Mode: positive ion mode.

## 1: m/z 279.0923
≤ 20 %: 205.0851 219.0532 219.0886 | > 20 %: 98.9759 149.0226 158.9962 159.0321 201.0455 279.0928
Reads as metal adduct ion. Retention 9 s.

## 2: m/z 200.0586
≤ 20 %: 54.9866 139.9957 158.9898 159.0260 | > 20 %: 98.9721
Likely calcium adduct ion: CaC7H14NO3+. Retention 7 s.

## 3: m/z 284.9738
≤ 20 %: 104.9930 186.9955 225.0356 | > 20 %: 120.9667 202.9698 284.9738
Reads as inorganic or metal-containing ion. Retention 23 s.

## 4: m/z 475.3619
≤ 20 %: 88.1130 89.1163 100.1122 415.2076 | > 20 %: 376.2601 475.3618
Small ions: 100.1122 C6H14N+, 88.1130 C5H14N+. Retention 35 s.

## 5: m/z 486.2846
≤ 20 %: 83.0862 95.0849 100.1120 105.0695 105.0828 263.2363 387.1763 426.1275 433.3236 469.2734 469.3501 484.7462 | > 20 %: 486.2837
Candidate ion formulas, none certain: C21H45NO9P+ (score 0.08, explains 61%). Small ions: 105.0695 C8H9+, 100.1120 C6H14N+, 95.0849 C7H11+, 83.0862 C6H11+. Retention 33 s.

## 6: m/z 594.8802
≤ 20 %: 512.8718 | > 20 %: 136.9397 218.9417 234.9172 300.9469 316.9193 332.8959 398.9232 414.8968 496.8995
Reads as inorganic or metal-containing ion. Retention 25 s.

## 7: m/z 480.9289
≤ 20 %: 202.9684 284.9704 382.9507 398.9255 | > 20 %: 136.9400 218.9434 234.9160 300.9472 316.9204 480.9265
Reads as inorganic or metal-containing ion. Retention 24 s.

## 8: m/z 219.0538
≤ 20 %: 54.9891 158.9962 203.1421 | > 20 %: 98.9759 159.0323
Reads as metal adduct ion. Retention 15 s.

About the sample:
Organism or sample type: Homo sapiens
Study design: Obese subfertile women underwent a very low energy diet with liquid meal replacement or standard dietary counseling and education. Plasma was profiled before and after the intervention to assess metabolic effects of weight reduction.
Sample: material: plasma
Dataset: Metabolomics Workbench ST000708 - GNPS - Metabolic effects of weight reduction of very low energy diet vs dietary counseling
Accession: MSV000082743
